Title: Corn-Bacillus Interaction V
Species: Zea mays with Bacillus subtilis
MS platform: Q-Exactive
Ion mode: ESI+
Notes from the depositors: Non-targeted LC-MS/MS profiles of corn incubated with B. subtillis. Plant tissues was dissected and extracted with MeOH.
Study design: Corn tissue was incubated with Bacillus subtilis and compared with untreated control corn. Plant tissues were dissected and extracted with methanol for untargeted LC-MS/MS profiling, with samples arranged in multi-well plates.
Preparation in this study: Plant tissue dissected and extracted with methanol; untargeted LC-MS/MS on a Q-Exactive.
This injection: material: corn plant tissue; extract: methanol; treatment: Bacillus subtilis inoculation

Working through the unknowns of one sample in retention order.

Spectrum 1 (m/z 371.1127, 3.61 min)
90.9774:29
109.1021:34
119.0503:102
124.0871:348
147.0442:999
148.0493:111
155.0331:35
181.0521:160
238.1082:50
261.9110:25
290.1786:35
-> Unassigned.

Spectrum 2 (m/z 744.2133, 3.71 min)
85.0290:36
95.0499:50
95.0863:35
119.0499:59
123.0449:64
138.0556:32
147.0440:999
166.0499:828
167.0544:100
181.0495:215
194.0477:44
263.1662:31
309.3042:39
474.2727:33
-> By mass alone: 123.0449 C7H7O2+, 95.0499 C6H7O+.

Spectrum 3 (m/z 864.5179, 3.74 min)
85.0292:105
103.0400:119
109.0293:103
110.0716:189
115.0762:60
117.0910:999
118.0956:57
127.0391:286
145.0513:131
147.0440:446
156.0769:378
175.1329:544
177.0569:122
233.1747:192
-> By mass alone: 115.0762 C6H11O2+, 109.0293 C6H5O2+, 103.0400 C4H7O3+, 85.0292 C4H5O2+.

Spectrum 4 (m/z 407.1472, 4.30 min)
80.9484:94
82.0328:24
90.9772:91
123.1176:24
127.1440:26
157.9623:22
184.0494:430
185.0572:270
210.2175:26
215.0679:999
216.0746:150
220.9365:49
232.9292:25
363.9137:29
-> Ranked ion formulas (unconfirmed): C22H24NaO6+ (score 0.31, explains 60%).

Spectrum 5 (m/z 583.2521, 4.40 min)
89.0601:40 (C4H9O2+)
103.0397:66 (C4H7O3+)
123.1180:64
127.0382:44 (C6H7O3+)
147.0457:180
280.1480:159
304.1227:180
343.1324:41 (C21H20NaO3+)
387.1623:66 (C16H28NaO9+ (C14H12O lost))
402.1875:249
403.1950:62
466.6987:45
521.2631:54
583.2539:999 (C30H40NaO10+ precursor)
-> Ion formula probably C30H40NaO10+. (p = 0.86)

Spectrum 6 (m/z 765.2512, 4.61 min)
119.0499:79 (C8H7O+)
147.0441:999 (C9H7O2+)
148.0485:58
167.0721:169
184.0744:66
318.2753:45
383.1546:138
531.4227:47
569.1854:68
575.5122:168
577.5141:55
609.0154:46
638.0541:46
765.2513:745 (C41H42NaO13+ precursor)
-> Ion formula probably C41H42NaO13+. Another ion of the same compound would help confirm this. (p = 0.80)

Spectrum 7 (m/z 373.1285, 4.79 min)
81.0703:34
90.9773:40
91.0549:26
107.0863:26
119.0505:75
121.0655:34
147.0441:999 (C9H7O2+)
148.0495:133
149.0618:74
159.0465:44
177.0548:276 (C10H9O3+ (C10H12O4 lost))
178.0600:39
209.0840:81
269.2710:70
-> C20H21O7+; most likely C20H20O7 as [M+H]+. No structure assigned. (p = 0.88)

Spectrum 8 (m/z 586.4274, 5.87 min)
117.0334:24
145.0285:247 (C9H5O2+)
146.0319:24
177.0547:999 (C10H9O3+)
178.0580:124
277.2159:23
-> Ion formula probably C32H60NO8+. A better scan would help confirm this. (p = 0.55)

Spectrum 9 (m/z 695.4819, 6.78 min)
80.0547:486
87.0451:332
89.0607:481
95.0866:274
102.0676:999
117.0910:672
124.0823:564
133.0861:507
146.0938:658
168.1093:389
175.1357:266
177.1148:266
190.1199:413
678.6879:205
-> By mass alone: 133.0861 C6H13O3+, 89.0607 C4H9O2+. Possible markers: 133.0861 (polyethylene glycol unit), 89.0607 (polyethylene glycol unit).

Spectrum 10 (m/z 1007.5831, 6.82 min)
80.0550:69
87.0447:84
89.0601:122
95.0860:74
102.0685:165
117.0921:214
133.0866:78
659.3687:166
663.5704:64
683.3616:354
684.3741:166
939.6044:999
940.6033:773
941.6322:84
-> By mass alone: 133.0866 C6H13O3+, 95.0860 C7H11+, 89.0601 C4H9O2+, 87.0447 C4H7O2+.

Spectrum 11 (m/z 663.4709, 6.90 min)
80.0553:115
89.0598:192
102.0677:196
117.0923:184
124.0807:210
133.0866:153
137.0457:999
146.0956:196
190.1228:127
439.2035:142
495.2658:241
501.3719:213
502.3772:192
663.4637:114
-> By mass alone: 146.0956 C10H12N+, 133.0866 C6H13O3+, 89.0598 C4H9O2+. Possible markers: 133.0866 (polyethylene glycol unit), 89.0598 (polyethylene glycol unit).
